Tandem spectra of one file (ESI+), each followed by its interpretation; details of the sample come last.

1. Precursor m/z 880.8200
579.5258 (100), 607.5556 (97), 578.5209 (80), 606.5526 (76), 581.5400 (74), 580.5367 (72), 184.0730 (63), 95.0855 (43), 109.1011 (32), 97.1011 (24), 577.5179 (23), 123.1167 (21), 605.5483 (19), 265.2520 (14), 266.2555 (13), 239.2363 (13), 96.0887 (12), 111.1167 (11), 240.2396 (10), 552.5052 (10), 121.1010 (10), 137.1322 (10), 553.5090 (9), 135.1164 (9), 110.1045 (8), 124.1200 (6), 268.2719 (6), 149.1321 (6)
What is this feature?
By mass alone: 149.1321 C11H17+, 137.1322 C10H17+, 135.1164 C10H15+, 123.1167 C9H15+, 121.1010 C9H13+, 111.1167 C8H15+, 109.1011 C8H13+, 97.1011 C7H13+, 95.0855 C7H11+. Retention time: 71.5 min.

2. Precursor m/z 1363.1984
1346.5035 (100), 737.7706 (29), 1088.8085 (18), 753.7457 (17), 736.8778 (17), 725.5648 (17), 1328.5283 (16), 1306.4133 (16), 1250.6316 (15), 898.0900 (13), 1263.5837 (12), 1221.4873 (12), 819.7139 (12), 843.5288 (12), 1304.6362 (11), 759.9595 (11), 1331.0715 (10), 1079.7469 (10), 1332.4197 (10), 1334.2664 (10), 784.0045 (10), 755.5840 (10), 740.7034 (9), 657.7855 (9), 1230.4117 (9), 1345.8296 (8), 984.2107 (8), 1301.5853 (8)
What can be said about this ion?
Ion formula probably C94H156NO4+. Another ion of the same compound would help confirm this. Much of the strong signal is not assigned to this ion. Retention time: 71.5 min.

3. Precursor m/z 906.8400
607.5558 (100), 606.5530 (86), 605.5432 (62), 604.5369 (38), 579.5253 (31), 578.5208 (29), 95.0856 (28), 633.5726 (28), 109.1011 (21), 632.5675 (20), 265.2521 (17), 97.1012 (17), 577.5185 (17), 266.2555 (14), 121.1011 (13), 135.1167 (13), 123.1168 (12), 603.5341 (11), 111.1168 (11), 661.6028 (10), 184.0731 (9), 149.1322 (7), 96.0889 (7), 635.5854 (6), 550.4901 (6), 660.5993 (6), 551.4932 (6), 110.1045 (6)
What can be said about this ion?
By mass alone: 149.1322 C11H17+, 135.1167 C10H15+, 123.1168 C9H15+, 121.1011 C9H13+, 111.1168 C8H15+, 109.1011 C8H13+, 97.1012 C7H13+, 95.0856 C7H11+. Retention time: 71.5 min.

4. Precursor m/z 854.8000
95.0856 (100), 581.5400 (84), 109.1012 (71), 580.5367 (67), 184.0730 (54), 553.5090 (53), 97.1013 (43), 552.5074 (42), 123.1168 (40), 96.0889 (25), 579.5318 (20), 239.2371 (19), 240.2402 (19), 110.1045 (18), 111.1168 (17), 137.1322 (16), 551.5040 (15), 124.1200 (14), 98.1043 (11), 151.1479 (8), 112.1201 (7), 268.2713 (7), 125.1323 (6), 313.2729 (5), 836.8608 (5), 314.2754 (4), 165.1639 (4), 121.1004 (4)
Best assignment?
By mass alone: 151.1479 C11H19+, 137.1322 C10H17+, 125.1323 C9H17+, 123.1168 C9H15+, 111.1168 C8H15+, 109.1012 C8H13+, 97.1013 C7H13+, 95.0856 C7H11+. Retention time: 71.6 min.

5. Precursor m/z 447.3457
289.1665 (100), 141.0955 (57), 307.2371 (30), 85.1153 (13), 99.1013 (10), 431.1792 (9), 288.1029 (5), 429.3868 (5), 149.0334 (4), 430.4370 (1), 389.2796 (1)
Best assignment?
Ion formula probably C28H47O4+. This scan alone may not settle the call. Much of the strong signal is not assigned to this ion. Retention time: 71.6 min.

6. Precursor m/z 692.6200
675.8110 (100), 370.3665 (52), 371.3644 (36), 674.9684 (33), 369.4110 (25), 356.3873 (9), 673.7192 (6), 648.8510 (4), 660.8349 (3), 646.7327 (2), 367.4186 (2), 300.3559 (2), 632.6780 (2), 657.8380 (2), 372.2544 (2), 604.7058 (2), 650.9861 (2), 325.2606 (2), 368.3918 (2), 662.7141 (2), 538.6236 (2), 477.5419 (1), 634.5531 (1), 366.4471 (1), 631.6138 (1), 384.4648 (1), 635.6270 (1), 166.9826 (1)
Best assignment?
Ion formula probably C43H82NO5+. This scan alone may not settle the call. Retention time: 71.6 min.

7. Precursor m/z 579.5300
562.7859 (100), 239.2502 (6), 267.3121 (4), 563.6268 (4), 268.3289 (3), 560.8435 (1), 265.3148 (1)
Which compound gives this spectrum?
Composition C37H71O4+; not identified further. This scan alone may not settle the call. Much of the strong signal is not assigned to this ion. Retention time: 71.7 min.

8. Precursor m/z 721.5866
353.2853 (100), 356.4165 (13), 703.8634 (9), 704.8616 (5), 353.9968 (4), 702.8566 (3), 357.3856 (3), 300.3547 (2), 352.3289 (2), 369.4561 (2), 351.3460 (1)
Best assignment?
Tentatively the lipid CE 22:5 (C49H78O2, [M+Na]+). This scan alone may not settle the call. Retention time: 71.7 min.
Annotated peaks: 353.2853 = C25H37O+

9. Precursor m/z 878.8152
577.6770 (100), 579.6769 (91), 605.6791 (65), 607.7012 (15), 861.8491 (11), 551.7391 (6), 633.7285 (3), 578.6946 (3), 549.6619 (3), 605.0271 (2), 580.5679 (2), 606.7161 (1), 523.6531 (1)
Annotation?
Ion formula probably C55H108NO6+. Retention time: 71.8 min.

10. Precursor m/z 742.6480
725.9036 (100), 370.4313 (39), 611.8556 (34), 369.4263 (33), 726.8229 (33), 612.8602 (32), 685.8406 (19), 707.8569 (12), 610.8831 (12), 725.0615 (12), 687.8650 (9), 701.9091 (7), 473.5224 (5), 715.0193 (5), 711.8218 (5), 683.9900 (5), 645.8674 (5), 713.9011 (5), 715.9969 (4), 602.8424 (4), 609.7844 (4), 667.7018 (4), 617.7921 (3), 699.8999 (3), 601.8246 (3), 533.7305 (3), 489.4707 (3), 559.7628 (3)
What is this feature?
Ion formula probably C51H84NO2+. This scan alone may not settle the call. Much of the strong signal is not assigned to this ion. Retention time: 71.8 min.

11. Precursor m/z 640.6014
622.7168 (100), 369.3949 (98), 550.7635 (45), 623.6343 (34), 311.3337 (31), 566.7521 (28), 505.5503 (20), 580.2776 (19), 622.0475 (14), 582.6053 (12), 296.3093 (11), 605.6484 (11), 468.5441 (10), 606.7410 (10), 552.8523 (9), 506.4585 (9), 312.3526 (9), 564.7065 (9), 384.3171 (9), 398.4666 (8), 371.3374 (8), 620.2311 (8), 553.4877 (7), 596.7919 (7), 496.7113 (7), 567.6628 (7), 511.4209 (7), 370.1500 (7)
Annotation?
Ion formula probably C43H78NO2+. This scan alone may not settle the call. Retention time: 71.9 min.

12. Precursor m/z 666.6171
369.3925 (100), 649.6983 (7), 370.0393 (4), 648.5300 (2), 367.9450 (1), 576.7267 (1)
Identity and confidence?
Composition C45H80NO2+; not identified further. This scan alone may not settle the call. Much of the strong signal is not assigned to this ion. Retention time: 72.0 min.

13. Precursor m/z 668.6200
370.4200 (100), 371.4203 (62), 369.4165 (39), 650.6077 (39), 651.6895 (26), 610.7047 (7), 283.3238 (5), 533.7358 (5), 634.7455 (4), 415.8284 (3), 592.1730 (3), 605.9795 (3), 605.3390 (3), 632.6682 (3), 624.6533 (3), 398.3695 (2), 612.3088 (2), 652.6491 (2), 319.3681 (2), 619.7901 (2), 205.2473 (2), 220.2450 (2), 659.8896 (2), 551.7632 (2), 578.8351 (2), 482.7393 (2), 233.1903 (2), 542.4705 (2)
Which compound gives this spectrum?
Ion formula probably C41H82NO5+. Retention time: 72.0 min.

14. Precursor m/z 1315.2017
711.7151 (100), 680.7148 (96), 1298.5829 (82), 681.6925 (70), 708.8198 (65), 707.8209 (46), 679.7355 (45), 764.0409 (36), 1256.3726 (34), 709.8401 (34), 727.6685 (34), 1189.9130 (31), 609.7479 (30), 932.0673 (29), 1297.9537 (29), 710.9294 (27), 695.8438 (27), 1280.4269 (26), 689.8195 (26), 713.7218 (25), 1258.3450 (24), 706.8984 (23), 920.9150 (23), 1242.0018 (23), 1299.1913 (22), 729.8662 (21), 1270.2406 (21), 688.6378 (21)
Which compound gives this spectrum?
Ion formula probably C90H156NO4+. Another ion of the same compound would help confirm this. Much of the strong signal is not assigned to this ion. Retention time: 72.0 min.

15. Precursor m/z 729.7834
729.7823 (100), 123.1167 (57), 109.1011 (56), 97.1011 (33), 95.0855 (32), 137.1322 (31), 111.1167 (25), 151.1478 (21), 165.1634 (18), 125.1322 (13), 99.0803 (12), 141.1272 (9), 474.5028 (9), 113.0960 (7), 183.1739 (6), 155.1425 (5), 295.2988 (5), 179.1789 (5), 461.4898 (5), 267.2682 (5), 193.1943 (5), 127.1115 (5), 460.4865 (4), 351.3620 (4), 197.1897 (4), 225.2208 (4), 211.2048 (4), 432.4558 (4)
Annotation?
Ranked ion formulas (unconfirmed): C51H101O+ 0.76. Top candidate: [M+H]+ of C51H100O. Under C51H101O+: fragment formulas: 351.3620 C24H47O+, 295.2988 C20H39O+, 267.2682 C18H35O+, 225.2208 C15H29O+, 211.2048 C14H27O+, 197.1897 C13H25O+, 193.1943 C14H25+, 183.1739 C12H23O+, 179.1789 C13H23+, 165.1634 C12H21+, 155.1425 C10H19O+, 151.1478 C11H19+, 141.1272 C9H17O+, 137.1322 C10H17+, 127.1115 C8H15O+, 125.1322 C9H17+, 123.1167 C9H15+, 113.0960 C7H13O+, 111.1167 C8H15+, 109.1011 C8H13+, 99.0803 C6H11O+, 97.1011 C7H13+, 95.0855 C7H11+. Retention time: 72.1 min.

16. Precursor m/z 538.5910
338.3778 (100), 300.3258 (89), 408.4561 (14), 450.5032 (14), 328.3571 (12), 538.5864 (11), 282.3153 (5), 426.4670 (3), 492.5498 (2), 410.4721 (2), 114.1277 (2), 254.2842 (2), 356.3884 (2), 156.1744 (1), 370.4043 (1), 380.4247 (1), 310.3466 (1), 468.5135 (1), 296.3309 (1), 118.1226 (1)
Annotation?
Ion C36H76NO+, likely [M+H]+ of C36H75NO; structure open. Retention time: 72.1 min.
Annotated peaks: 538.5864 = C36H76NO+ precursor; 450.5032 = C31H64N+ (C5H12O lost); 408.4561 = C28H58N+ (C8H18O lost); 338.3778 = C23H48N+; 328.3571 = C21H46NO+; 300.3258 = C19H42NO+; 282.3153 = C19H40N+

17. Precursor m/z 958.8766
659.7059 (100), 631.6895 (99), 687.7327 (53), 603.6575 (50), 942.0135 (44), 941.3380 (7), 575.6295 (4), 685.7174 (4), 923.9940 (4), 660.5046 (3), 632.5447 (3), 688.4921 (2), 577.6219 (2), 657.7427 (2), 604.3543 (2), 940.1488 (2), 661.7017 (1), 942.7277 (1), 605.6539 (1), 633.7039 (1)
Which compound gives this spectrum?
Ion formula probably C61H116NO6+. Retention time: 72.2 min.

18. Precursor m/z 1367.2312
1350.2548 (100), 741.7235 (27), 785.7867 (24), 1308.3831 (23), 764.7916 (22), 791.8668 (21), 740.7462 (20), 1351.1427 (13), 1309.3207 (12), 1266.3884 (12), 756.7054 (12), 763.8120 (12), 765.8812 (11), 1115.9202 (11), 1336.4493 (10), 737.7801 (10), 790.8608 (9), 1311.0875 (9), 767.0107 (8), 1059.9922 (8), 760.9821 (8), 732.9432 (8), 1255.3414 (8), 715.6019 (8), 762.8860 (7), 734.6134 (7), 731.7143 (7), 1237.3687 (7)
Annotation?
Ion formula probably C94H160NO4+. Another ion of the same compound would help confirm this. Much of the strong signal is not assigned to this ion. Retention time: 72.2 min.

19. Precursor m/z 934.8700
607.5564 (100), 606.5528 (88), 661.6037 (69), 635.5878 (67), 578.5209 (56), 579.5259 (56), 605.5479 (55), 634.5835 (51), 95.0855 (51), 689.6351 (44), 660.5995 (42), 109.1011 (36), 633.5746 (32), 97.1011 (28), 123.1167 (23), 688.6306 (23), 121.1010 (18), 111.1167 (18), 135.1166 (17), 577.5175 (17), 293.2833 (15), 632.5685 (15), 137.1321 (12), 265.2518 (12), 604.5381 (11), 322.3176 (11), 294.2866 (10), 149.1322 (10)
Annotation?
Ion formula probably C59H114NO6+. What was isolated is the M+2 isotope of that ion. Retention time: 72.2 min.

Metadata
Source: Homo sapiens
Acquired on: LTQ Orbitrap Velos
Study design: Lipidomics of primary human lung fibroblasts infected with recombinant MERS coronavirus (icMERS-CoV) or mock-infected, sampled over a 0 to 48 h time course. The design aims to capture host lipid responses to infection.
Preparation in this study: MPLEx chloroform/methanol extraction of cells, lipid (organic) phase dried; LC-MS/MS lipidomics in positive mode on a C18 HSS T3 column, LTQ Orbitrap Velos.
Time: 36 h
Treatment: mock infection (control)
Method: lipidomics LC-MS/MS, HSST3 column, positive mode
Material: primary lung fibroblasts
Study: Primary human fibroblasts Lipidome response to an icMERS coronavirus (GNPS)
